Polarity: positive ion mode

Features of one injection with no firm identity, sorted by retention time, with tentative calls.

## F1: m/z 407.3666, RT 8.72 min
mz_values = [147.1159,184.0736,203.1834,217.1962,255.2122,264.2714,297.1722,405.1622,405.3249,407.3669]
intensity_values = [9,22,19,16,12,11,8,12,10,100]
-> By mass alone: 147.1159 C11H15+.

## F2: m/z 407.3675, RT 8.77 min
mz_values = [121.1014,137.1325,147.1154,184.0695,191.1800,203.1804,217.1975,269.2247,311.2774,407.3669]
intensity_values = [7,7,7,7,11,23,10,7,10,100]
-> The ion is C30H47+. A better scan would help confirm this.

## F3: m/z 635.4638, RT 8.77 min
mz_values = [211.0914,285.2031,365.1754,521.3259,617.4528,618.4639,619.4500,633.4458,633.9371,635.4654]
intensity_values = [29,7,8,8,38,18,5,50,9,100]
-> Ion formula probably C41H63O5+. A better scan would help confirm this.

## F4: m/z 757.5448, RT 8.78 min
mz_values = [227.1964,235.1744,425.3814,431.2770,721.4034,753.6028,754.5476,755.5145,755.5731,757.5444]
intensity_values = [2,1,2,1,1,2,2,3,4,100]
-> Ion formula probably C40H78NaO11+. Another ion of the same compound would help confirm this.

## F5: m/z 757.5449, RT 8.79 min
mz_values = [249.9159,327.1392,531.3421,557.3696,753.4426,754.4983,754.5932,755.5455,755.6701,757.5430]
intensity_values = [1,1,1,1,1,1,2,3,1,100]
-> Ion formula probably C40H78NaO11+. Another ion of the same compound would help confirm this.

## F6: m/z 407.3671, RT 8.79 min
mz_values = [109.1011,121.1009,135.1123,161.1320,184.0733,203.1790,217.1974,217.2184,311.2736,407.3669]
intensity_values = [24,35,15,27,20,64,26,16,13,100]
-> Candidate ion formulas, none certain: C30H47+ (47% of fragment height). By mass alone: 161.1320 C12H17+, 135.1123 C5H15N2O2+, 121.1009 C9H13+, 109.1011 C8H13+.

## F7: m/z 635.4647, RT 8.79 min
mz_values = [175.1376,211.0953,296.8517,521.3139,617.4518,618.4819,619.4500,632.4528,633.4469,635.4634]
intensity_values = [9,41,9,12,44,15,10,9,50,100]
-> Ion formula probably C41H63O5+. A better scan would help confirm this.

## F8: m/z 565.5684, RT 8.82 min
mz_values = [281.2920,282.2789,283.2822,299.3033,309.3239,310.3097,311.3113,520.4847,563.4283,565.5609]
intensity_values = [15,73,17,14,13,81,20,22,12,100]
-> Candidate ion formulas, none certain: C36H73N2O2+ (31% of fragment height).

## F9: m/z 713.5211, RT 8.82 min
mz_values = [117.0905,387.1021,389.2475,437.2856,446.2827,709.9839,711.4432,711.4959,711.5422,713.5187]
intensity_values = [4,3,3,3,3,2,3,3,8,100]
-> No confident match or formula.

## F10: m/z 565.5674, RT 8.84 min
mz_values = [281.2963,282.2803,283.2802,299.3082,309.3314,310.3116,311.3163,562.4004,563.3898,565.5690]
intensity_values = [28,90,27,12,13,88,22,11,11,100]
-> Ion formula probably C36H73N2O2+.

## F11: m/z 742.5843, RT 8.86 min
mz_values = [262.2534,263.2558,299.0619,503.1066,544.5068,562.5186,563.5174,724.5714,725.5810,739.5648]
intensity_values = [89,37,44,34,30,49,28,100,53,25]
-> Neutral losses: H2O to 724.5714, C6H12O6 to 562.5186.

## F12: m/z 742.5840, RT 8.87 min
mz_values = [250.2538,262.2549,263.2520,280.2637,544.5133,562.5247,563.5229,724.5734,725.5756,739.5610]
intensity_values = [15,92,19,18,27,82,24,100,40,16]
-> Ion formula probably C42H80NO9+. A better scan would help confirm this.

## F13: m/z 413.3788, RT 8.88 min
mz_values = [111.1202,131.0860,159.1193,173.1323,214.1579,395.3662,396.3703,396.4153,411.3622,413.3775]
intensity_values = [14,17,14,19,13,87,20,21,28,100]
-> Ion formula probably C29H49O+.

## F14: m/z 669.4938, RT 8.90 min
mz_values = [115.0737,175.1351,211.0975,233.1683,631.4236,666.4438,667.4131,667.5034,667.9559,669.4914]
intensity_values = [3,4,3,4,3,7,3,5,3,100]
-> Unassigned.

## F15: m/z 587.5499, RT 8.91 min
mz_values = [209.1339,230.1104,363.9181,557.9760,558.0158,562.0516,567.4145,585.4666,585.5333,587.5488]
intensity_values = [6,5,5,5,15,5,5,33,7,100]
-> Ion formula probably C36H72N2NaO2+. Another ion of the same compound would help confirm this.

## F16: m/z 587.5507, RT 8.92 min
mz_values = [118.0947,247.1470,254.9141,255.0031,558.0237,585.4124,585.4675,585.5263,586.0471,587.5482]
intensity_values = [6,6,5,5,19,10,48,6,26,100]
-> No annotation.

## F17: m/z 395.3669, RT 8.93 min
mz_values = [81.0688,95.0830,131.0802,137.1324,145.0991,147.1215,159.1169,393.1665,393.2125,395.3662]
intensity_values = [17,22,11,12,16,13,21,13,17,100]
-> Ion formula probably C29H47+.

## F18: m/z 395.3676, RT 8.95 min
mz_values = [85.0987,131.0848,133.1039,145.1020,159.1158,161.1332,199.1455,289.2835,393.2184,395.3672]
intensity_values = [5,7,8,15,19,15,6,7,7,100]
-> Ion formula probably C29H47+. A better scan would help confirm this.

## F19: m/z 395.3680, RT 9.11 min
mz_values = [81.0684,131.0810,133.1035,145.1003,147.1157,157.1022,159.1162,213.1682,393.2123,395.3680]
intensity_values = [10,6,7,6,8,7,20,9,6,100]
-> The ion is C29H47+. A better scan would help confirm this.

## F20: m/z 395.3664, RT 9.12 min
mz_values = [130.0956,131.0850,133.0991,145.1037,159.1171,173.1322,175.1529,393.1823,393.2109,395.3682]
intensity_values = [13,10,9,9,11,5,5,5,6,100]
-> Ion formula probably C29H47+.

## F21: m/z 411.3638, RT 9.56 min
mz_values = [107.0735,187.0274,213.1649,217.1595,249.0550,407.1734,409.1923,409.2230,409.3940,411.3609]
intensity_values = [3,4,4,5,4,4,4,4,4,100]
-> Ion formula probably C29H47O+. A better scan would help confirm this.

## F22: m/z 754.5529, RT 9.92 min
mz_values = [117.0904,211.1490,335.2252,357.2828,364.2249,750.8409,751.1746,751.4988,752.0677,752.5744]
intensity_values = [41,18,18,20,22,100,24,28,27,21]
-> Unassigned.

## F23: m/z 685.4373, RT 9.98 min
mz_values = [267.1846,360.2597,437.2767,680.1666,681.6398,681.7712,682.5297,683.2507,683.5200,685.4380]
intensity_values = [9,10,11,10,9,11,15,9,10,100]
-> Ion formula probably C42H63NaO4P+. Another ion of the same compound would help confirm this.

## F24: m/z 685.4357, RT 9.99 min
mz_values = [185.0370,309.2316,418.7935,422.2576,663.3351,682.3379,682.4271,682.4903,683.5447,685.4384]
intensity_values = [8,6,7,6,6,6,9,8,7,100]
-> The ion is C42H63NaO4P+. Another ion of the same compound would help confirm this.

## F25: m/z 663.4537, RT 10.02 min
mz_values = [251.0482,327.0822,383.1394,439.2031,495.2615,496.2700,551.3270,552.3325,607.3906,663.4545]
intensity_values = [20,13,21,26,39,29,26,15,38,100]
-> The ion is C42H64O4P+.

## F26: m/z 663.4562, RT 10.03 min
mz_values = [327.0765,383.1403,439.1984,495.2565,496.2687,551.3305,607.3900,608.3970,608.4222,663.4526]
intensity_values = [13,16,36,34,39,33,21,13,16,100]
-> The ion is C42H64O4P+. A better scan would help confirm this.

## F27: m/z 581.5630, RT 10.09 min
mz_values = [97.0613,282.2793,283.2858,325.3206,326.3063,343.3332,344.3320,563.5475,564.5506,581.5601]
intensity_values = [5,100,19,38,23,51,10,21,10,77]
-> [M+H]+ of C36H72N2O3; a weak lead is CCCCCCCCCCCCCCCC(=O)NCCN(CCO)C(=O)CCCCCCCCCCCCCCC or something close to it. Class: Fatty Acyls.
Ranked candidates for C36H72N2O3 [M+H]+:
- CCCCCCCCCCCCCCCC(=O)NCCN(CCO)C(=O)CCCCCCCCCCCCCCC, p=55%
- none of these, p=45%
Assigned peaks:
- 282.2793 C18H36NO+
- 325.3206 C20H41N2O+
- 326.3063 C20H40NO2+
- 563.5475 C36H71N2O2+ loss of H2O
- 581.5601 C36H73N2O3+ precursor

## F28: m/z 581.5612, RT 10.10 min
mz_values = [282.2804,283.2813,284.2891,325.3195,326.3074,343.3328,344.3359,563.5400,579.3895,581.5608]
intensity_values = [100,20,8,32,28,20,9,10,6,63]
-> The ion is C36H73N2O3+. A better scan would help confirm this.

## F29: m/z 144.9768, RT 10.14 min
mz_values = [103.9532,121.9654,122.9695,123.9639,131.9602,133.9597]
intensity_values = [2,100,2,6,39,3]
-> Reads as inorganic or metal-containing ion.

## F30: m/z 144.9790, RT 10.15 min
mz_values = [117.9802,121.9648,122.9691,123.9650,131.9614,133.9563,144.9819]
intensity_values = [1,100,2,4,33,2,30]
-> Reads as inorganic or metal-containing ion.
